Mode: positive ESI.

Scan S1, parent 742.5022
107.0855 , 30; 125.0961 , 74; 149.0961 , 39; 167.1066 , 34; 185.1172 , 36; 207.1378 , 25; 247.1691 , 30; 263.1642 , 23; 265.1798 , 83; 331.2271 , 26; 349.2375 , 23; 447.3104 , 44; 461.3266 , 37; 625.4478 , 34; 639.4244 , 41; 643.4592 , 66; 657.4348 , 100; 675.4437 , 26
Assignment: Small ions: 167.1066 C10H15O2+, 149.0961 C10H13O+, 125.0961 C8H13O+, 107.0855 C8H11+. No formula scored well. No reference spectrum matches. RT = 8.6 min

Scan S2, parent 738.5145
107.0856 , 26 [C8H11+]; 125.0962 , 52 [C8H13O+]; 149.0962 , 26 [C10H13O+]; 153.0910 , 15 [C9H13O2+]; 167.1067 , 15 [C10H15O2+]; 185.1173 , 100 [C10H17O3+]; 207.1381 , 12 [C13H19O2+]; 237.1485 , 14 [C14H21O3+]; 247.1696 , 20 [C16H23O2+]; 265.1802 , 21 [C16H25O3+]; 331.2268 , 21 [C21H31O3+]; 429.2989 , 12 [C27H41O4+]; 443.3152 , 12 [C28H43O4+]; 461.3262 , 30 [C28H45O5+]; 635.4308 , 20 [C40H59O6+]; 653.4414 , 37 [C40H61O7+]; 671.4520 , 65 [C40H63O8+]; 672.4547 , 17
Assignment: Ion C41H72NO10+, likely [M+NH4]+ of C41H68O10; structure open. RT = 8.8 min

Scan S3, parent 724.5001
107.0855 , 17 [C8H11+]; 125.0961 , 53 [C8H13O+]; 149.0961 , 29 [C10H13O+]; 153.0912 , 16 [C9H13O2+]; 207.1378 , 18 [C13H19O2+]; 247.1695 , 20 [C16H23O2+]; 265.1796 , 25 [C16H25O3+]; 321.2067 , 15 [C19H29O4+]; 331.2269 , 21 [C21H31O3+]; 443.3158 , 25 [C28H43O4+]; 449.2892 , 18 [C26H41O6+]; 461.3266 , 48 [C28H45O5+]; 497.3264 , 21; 621.4151 , 27 [C39H57O6+]; 639.4254 , 56 [C39H59O7+]; 657.4361 , 100 [C39H61O8+]; 658.4395 , 24; 675.4473 , 14 [C39H63O9+]
Assignment: [M+NH4]+ of C40H66O10; a weak lead is COC1CC(CC2CCC(C)C(C(C)C(=O)O)O2)OC2(OC(C)(C3CCC(C)(C4OC(C5OC(C=O)C(C)CC5C)CC4C)O3)CC2C)C1C or something close to it. RT = 8.8 min.
Chance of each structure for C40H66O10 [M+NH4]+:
0.26 COC1CC(CC2CCC(C)C(C(C)C(=O)O)O2)OC2(OC(C)(C3CCC(C)(C4OC(C5OC(C=O)C(C)CC5C)CC4C)O3)CC2C)C1C
0.74 something else

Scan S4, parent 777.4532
745.4289 , 79 [C40H66KO10+]; 746.4321 , 19; 777.4547 , 100 [C41H70KO11+ (precursor)]
Assignment: [M+K]+ of C41H70O11; a weak lead is COCC1(O)OC(C2CC(C)C(C3(C)CCC(C4(C)CC(C)C5(OC(CC6CCC(C)C(C(C)C(=O)O)O6)CC(OC)C5C)O4)O3)O2)C(C)CC1C or something close to it. Another ion of the same compound would help confirm this. RT = 8.8 min

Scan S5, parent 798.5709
107.0855 , 16 [C8H11+]; 123.0804 , 11 [C8H11O+]; 125.0960 , 37 [C8H13O+]; 149.0961 , 13 [C10H13O+]; 153.0911 , 12 [C9H13O2+]; 167.1066 , 17 [C10H15O2+]; 185.1172 , 100 [C10H17O3+]; 237.1485 , 15 [C14H21O3+]; 247.1693 , 11 [C16H23O2+]; 265.1797 , 36 [C16H25O3+]; 331.2263 , 17 [C21H31O3+]; 429.2985 , 11 [C27H41O4+]; 461.3263 , 34 [C28H45O5+]; 529.3513 , 11; 635.4282 , 13; 653.4414 , 33; 671.4516 , 70; 672.4547 , 12
Assignment: [M+NH4]+ of C44H76O11; a weak lead is COC1CC(CC2CCC(C)C(C(C)COC(=O)C(C)C)O2)OC2(OC(C)(C3CCC(C)(C4OC(C5OC(O)(CO)C(C)CC5C)CC4C)O3)CC2C)C1C or something close to it. RT = 8.9 min

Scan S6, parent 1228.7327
226.9515 , 13; 386.3532 , 19 [C25H44N3+]; 1044.7073 , 16 [C58H98N3O13+]; 1062.7194 , 20 [C58H100N3O14+]; 1080.7251 , 13; 1104.7295 , 31 [C60H102N3O15+]; 1106.7109 , 12 [C59H100N3O16+]; 1122.7401 , 71 [C60H104N3O16+]; 1123.7441 , 19; 1140.7518 , 66 [C60H106N3O17+]; 1141.7542 , 13; 1148.7212 , 26 [C61H102N3O17+]; 1166.7306 , 58 [C61H104N3O18+]; 1167.7321 , 17; 1184.7412 , 95 [C61H106N3O19+]; 1185.7483 , 27; 1210.7206 , 41 [C62H104N3O20+]; 1228.7308 , 100 [C62H106N3O21+ (precursor)]
Assignment: [M+H]+ of C62H105N3O21; a weak lead is Niphimycin E, CNC(=N)NCCCC=CCCCC(C)CC(C)C1OC(=O)C(C)C(O)C=CC(C)C(O)CC(O)C(C)C(O)CCC(C)C(OC(=O)CC(=O)O)CC2(O)OC(CC(OC(=O)CC(=O)O)CC(O)CC(O)C(C)C(O)C=CC=CC1C)CC(O)C2O or something close to it. Class: Carboxylic acids and derivatives. RT = 10.8 min.
Chance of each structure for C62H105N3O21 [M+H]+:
0.16 19-O-malonylniphimycin, CNC(=N)NCCCC=CCCCC(C)CC(C)C1OC(=O)C(C)C(O)C=CC(C)C(O)CC(O)C(C)C(O)CCC(C)C(O)CC2(O)OC(CC(OC(=O)CC(=O)O)CC(O)CC(O)C(C)C(O)C=CC=CC1C)CC(OC(=O)CC(=O)O)C2O
0.09 Niphimycin D, CN=C(N)NCCCC=CCCCC(C)CC(C)C1OC(=O)C(C)C(O)C=CC(C)C(O)CC(O)C(C)C(O)CCC(C)C(O)CC2(O)OC(CC(O)CC(OC(=O)CC(=O)O)CC(O)C(C)C(O)C=CC=CC1C)CC(OC(=O)CC(=O)O)C2O
0.04 Niphimycin E, CNC(=N)NCCCC=CCCCC(C)CC(C)C1OC(=O)C(C)C(O)C=CC(C)C(O)CC(O)C(C)C(O)CCC(C)C(OC(=O)CC(=O)O)CC2(O)OC(CC(OC(=O)CC(=O)O)CC(O)CC(O)C(C)C(O)C=CC=CC1C)CC(O)C2O
0.03 CNC(=N)NCCCC=CCCCC(C)CC(C)C1OC(=O)C(C)C(O)C=CC(C)C(O)CC(O)C(C)C(O)CCC(C)C(O)CC2(O)OC(CC(OC(=O)CC(=O)O)CC(O)CC(O)C(C)C(O)C=CC=CC1C)CC(O)C2OC(=O)CC(=O)O
0.68 something else

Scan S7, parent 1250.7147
226.9519 , 11; 376.9604 , 8 [C9H6NaO15+]; 444.9481 , 10; 802.5187 , 7; 942.6396 , 26; 968.6489 , 12; 1028.6737 , 18; 1040.6703 , 10; 1046.6818 , 14; 1066.6869 , 13; 1084.7000 , 100; 1085.7054 , 15; 1102.7120 , 97; 1103.7200 , 20; 1126.7061 , 9; 1144.7168 , 11; 1145.7040 , 6; 1162.7238 , 11 [C61H105NNaO18+]
Assignment: Ion formula probably C62H105N3NaO21+. RT = 10.8 min

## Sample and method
Sample origin: Streptomyces sp.
Instrument: Q Exactive
Method: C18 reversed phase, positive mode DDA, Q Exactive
Material: culture extract
Time: 14 days
Extract: methanol
Medium: ISP-2 agar
Data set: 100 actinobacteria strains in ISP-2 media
